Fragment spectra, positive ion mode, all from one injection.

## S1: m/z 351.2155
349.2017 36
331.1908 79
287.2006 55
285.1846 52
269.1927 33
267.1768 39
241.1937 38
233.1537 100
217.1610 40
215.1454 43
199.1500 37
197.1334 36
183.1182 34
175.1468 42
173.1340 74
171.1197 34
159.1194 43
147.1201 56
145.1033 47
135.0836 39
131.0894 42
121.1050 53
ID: Ion formula C20H31O5+; adduct and structure open. A better scan would help confirm this. Observed at 3.8 min.

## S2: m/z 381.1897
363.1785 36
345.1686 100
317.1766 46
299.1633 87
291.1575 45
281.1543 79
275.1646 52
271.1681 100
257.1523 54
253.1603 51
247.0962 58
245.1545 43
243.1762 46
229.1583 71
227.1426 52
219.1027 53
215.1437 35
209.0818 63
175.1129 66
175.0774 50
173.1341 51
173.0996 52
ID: Likely formula C20H28O7 ([M+H]+, ion C20H29O7+). Confidence 0.95. Observed at 3.8 min.
Assigned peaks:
- m/z 173.1341 C13H17+
- m/z 175.0774 C11H11O2+
- m/z 175.1129 C12H15O+
- m/z 209.0818 C11H13O4+
- m/z 215.1437 C15H19O+
- m/z 219.1027 C13H15O3+
- m/z 243.1762 C17H23O+
- m/z 245.1545 C16H21O2+
- m/z 247.0962 C14H15O4+
- m/z 253.1603 C18H21O+
- m/z 275.1646 C17H23O3+
- m/z 281.1543 C19H21O2+
- m/z 317.1766 C19H25O4+

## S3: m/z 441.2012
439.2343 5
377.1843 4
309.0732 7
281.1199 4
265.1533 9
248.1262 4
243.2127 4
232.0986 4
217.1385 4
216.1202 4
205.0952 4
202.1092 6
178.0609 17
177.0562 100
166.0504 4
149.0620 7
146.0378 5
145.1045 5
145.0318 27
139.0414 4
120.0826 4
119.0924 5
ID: Tentatively Diferuloyl putrescine, COc1cc(C=CC(=O)NCCCCNC(=O)C=Cc2ccc(O)c(OC)c2)ccc1O or a related isomer (C24H28N2O6, [M+H]+). Class: Cinnamic acids and derivatives. Confidence 0.58. Observed at 3.8 min.
Ranked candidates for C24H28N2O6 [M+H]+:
- Diferuloyl putrescine, COc1cc(C=CC(=O)NCCCCNC(=O)C=Cc2ccc(O)c(OC)c2)ccc1O, p=41%
- COc1cc(C=CC(=O)N(CCCCN)C(=O)C=Cc2ccc(O)c(OC)c2)ccc1O, p=5%
- other, p=54%
Assigned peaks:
- m/z 177.0562 C10H9O3+
- m/z 202.1092 C9H16NO4+
- m/z 281.1199 C18H17O3+

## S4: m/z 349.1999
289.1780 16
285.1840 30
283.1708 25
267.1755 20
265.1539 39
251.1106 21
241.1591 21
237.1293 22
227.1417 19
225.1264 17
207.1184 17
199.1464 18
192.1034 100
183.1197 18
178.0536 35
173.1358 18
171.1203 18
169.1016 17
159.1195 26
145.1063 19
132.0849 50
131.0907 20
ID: Likely formula C20H28O5 ([M+H]+, ion C20H29O5+). Some main peaks are unassigned, so the spectrum may be mixed. Observed at 3.6 min.

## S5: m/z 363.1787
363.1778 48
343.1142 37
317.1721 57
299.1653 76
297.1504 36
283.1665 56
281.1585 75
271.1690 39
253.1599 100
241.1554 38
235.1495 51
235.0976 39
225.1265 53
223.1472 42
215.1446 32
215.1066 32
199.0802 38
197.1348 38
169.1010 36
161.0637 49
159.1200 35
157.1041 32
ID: Likely formula C20H26O6 ([M+H]+, ion C20H27O6+). Observed at 3.7 min.

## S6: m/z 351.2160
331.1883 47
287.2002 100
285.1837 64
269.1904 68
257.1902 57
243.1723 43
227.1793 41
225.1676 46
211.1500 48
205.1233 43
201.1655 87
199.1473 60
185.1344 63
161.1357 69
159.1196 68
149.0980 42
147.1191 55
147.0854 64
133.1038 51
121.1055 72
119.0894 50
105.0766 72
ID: Ion formula C20H31O5+; adduct and structure open. A better scan would help confirm this. Observed at 3.9 min.

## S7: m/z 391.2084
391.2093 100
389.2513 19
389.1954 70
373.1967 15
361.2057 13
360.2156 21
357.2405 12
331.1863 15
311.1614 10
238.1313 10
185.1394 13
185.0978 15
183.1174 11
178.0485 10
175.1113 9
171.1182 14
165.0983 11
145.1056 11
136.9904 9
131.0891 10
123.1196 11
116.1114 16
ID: Best ion formula, uncertain: C20H32NaO6+. Observed at 4.0 min.

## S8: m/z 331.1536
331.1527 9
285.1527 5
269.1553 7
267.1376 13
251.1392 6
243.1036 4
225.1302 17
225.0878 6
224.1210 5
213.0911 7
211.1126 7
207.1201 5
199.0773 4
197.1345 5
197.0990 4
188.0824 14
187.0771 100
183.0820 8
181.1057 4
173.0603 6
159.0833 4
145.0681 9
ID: Likely formula C19H22O5 ([M+H]+, ion C19H23O5+). Confidence 0.87. Observed at 3.7 min.
Assigned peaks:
- m/z 173.0603 C11H9O2+
- m/z 183.0820 C13H11O+
- m/z 187.0771 C12H11O2+
- m/z 197.1345 C15H17+
- m/z 199.0773 C13H11O2+
- m/z 211.1126 C15H15O+
- m/z 213.0911 C14H13O2+
- m/z 267.1376 C18H19O2+
- m/z 269.1553 C18H21O2+
- m/z 331.1527 C19H23O5+ (precursor)

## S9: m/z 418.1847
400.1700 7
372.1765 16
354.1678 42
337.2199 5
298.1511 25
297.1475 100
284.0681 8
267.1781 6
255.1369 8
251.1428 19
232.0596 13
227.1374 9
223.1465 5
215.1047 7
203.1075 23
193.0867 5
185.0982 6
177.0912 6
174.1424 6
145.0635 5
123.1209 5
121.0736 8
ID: Best ion formula, uncertain: C22H28NO7+. Observed at 4.0 min.

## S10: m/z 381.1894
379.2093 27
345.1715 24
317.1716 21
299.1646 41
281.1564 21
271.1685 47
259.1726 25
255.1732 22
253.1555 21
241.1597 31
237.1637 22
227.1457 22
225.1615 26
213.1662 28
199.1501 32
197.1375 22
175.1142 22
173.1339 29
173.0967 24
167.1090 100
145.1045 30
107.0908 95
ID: Best ion formula, uncertain: C20H29O7+. A better scan would help confirm this. Observed at 3.8 min.

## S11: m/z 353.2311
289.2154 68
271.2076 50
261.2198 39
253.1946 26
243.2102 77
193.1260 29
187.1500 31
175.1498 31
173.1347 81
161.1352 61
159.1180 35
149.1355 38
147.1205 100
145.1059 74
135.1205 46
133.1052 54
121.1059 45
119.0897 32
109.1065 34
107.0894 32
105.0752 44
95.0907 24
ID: Best ion formula, uncertain: C20H33O5+. A better scan would help confirm this. Some main peaks are unassigned, so the spectrum may be mixed. Observed at 4.1 min.

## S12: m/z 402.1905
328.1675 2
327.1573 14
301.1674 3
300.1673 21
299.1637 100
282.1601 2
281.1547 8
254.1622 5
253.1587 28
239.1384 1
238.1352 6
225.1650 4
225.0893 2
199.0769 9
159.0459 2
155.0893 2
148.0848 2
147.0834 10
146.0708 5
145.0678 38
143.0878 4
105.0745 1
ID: Best ion formula, uncertain: C22H28NO6+. Confidence 0.82. Observed at 4.1 min.
Assigned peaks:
- m/z 199.0769 C13H11O2+
- m/z 225.1650 C17H21+
- m/z 253.1587 C18H21O+
- m/z 281.1547 C19H21O2+
- m/z 299.1637 C19H23O3+

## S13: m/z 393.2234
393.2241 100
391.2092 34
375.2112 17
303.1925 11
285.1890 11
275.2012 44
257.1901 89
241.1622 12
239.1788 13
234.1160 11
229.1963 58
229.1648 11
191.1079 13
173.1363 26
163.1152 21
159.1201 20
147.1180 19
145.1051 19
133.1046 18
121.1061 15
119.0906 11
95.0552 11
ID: Best ion formula, uncertain: C20H34NaO6+. A better scan would help confirm this. Observed at 4.1 min.

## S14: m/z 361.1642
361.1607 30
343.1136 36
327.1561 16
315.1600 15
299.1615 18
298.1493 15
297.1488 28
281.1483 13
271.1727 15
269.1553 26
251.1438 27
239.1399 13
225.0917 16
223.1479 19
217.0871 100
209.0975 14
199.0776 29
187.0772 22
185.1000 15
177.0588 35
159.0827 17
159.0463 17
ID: Likely formula C20H24O6 ([M+H]+, ion C20H25O6+). Confidence 0.75. Observed at 3.6 min.
Assigned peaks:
- m/z 187.0772 C12H11O2+
- m/z 199.0776 C13H11O2+
- m/z 209.0975 C15H13O+
- m/z 217.0871 C13H13O3+
- m/z 223.1479 C17H19+
- m/z 225.0917 C15H13O2+
- m/z 251.1438 C18H19O+
- m/z 269.1553 C18H21O2+
- m/z 297.1488 C19H21O3+
- m/z 315.1600 C19H23O4+

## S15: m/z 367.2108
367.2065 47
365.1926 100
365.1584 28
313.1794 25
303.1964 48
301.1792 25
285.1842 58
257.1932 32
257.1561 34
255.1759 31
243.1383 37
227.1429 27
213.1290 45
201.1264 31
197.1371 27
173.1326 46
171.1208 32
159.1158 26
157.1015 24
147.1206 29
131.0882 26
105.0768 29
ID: Likely formula C20H30O6 ([M+H]+, ion C20H31O6+). Observed at 3.7 min.

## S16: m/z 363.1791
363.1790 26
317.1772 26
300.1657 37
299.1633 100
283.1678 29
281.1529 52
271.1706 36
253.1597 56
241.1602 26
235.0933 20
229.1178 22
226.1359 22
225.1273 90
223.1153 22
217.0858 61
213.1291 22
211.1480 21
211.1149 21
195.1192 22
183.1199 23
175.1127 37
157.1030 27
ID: Likely formula C20H26O6 ([M+H]+, ion C20H27O6+). Confidence 0.84. Observed at 3.7 min.
Assigned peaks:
- m/z 157.1030 C12H13+
- m/z 175.1127 C12H15O+
- m/z 211.1480 C16H19+
- m/z 213.1291 C15H17O+
- m/z 217.0858 C13H13O3+
- m/z 225.1273 C16H17O+
- m/z 226.1359 C16H18O+•
- m/z 241.1602 C17H21O+
- m/z 253.1597 C18H21O+
- m/z 271.1706 C18H23O2+
- m/z 317.1772 C19H25O4+
- m/z 363.1790 C20H27O6+ (precursor)

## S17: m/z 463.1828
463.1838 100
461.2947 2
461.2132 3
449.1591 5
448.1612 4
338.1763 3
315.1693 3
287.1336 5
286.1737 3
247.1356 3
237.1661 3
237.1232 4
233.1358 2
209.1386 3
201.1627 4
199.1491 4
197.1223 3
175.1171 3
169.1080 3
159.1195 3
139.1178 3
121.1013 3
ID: Best ion formula, uncertain: C24H28N2NaO6+. Another ion of the same compound would help confirm this. Confidence 0.77. Observed at 3.7 min.
Assigned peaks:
- m/z 121.1013 C9H13+
- m/z 199.1491 C15H19+
- m/z 209.1386 C9H21O5+
- m/z 237.1661 C18H21+
- m/z 247.1356 C15H19O3+
- m/z 286.1737 C22H22+•
- m/z 315.1693 C16H24N2NaO3+
- m/z 448.1612 C23H25N2NaO6+•
- m/z 463.1838 C24H28N2NaO6+ (precursor)

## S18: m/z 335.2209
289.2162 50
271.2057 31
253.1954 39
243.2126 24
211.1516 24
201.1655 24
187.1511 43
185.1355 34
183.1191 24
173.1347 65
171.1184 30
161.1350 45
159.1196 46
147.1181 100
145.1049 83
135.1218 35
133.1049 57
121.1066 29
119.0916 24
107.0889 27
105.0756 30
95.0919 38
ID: Ion formula C20H31O4+; adduct and structure open. A better scan would help confirm this. Some main peaks are unassigned, so the spectrum may be mixed. Observed at 4.1 min.

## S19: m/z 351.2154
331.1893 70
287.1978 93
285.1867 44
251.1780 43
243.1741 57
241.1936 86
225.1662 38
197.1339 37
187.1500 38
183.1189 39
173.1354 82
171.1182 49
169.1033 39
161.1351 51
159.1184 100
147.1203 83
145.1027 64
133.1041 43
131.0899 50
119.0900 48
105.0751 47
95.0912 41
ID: Likely formula C20H30O5 ([M+H]+, ion C20H31O5+). Observed at 3.8 min.

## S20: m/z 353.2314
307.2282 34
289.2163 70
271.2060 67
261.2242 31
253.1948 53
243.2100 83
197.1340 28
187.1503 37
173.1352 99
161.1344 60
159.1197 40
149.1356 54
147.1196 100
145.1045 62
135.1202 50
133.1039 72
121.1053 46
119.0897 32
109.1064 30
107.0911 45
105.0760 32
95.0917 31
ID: Ion formula C20H33O5+; adduct and structure open. A better scan would help confirm this. Some main peaks are unassigned, so the spectrum may be mixed. Observed at 4.1 min.

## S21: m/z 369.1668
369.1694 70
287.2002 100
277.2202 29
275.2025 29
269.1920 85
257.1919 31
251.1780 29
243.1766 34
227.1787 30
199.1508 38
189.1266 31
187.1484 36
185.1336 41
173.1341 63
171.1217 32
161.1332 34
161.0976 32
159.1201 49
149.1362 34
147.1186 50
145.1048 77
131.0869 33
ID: Ion formula C20H26NaO5+; adduct and structure open. A better scan would help confirm this. Observed at 4.0 min.

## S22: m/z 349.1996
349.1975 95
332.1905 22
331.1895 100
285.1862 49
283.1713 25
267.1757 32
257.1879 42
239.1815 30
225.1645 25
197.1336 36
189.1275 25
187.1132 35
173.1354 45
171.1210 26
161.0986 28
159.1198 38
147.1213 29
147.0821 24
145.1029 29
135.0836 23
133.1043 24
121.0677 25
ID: Losses from the precursor: CH2O2 + H2O to 285.1862. By mass alone: 145.1029 C11H13+. Observed at 3.9 min.

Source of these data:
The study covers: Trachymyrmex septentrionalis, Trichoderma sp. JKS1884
MS platform: maXis
This injection: extract: dichloromethane:methanol 2:1; material: fungus garden; time: day 4; treatment: untreated (dry)
Project: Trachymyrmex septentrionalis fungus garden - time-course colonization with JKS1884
